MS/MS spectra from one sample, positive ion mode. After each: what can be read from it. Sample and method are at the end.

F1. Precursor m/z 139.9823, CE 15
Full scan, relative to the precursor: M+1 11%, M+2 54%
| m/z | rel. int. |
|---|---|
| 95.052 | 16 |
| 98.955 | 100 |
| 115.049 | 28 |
Likely inorganic or metal-containing ion. Confidence 0.80. RT = 645 s

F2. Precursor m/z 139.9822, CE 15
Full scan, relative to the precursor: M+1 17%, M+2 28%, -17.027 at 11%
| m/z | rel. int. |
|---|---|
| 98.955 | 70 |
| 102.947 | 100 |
Likely inorganic or metal-containing ion. This scan alone may not settle the call. Confidence 0.78. RT = 646 s

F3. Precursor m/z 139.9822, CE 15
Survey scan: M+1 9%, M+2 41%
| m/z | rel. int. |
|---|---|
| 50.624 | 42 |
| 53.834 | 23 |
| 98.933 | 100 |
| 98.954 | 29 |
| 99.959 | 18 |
Likely inorganic or metal-containing ion. This scan alone may not settle the call. Confidence 0.78. RT = 648 s

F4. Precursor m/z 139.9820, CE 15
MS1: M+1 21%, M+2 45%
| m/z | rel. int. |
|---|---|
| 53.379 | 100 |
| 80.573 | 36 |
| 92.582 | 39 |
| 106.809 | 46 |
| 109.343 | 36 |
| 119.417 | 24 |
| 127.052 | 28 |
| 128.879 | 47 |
Likely inorganic or metal-containing ion. This scan alone may not settle the call. Confidence 0.78. RT = 650 s

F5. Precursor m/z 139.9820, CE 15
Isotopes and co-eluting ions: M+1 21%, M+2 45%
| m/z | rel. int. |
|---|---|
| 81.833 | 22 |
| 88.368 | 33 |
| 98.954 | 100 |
Likely inorganic or metal-containing ion. This scan alone may not settle the call. Confidence 0.78. RT = 650 s

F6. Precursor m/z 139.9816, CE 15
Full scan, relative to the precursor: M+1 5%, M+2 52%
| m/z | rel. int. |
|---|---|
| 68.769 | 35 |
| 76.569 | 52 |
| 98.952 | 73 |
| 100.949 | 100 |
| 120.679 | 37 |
Likely inorganic or metal-containing ion. This scan alone may not settle the call. Confidence 0.78. RT = 651 s

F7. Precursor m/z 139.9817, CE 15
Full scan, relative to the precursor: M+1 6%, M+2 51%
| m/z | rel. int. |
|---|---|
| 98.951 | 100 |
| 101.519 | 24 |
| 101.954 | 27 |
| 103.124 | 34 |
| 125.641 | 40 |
Likely inorganic or metal-containing ion. This scan alone may not settle the call. Confidence 0.78. RT = 652 s

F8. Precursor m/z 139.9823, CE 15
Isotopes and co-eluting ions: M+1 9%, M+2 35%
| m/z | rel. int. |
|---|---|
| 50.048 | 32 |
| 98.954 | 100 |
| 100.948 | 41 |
Likely inorganic or metal-containing ion. This scan alone may not settle the call. Confidence 0.78. RT = 654 s

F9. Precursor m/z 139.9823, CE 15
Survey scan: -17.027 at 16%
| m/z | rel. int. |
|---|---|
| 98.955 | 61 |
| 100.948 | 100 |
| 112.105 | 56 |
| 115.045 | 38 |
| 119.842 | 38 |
Likely inorganic or metal-containing ion. This scan alone may not settle the call. Confidence 0.78. RT = 656 s

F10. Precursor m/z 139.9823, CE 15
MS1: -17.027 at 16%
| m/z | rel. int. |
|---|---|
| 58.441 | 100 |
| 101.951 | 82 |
Likely inorganic or metal-containing ion. This scan alone may not settle the call. Confidence 0.78. RT = 656 s

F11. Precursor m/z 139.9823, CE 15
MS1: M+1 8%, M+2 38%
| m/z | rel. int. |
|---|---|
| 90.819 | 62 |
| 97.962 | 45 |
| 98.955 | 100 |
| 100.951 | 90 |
Likely inorganic or metal-containing ion. This scan alone may not settle the call. Confidence 0.78. RT = 657 s

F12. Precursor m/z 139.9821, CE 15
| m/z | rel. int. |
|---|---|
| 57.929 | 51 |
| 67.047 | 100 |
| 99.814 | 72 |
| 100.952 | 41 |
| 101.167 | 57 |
Likely inorganic or metal-containing ion. This scan alone may not settle the call. Confidence 0.78. RT = 664 s

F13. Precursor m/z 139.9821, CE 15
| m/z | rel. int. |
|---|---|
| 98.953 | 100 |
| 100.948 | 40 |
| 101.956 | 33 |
Likely inorganic or metal-containing ion. Confidence 0.80. RT = 665 s

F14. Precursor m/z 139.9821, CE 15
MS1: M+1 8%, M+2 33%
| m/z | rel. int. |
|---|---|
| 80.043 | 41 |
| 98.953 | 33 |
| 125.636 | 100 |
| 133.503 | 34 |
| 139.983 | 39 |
Likely inorganic or metal-containing ion. This scan alone may not settle the call. Confidence 0.78. RT = 667 s

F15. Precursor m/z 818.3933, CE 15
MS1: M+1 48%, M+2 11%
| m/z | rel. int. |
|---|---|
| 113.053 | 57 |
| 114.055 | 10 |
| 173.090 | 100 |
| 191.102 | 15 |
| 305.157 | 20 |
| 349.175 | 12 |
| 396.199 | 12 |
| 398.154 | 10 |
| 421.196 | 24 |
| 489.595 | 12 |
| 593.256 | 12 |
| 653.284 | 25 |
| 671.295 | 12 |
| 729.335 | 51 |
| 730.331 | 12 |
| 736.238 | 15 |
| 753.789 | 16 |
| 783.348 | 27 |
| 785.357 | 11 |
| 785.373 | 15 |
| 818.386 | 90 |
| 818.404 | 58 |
Mass differences fit H2O + NH3 to 783.348. RT = 670 s

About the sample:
MS platform: Waters SYNAPT G2-S
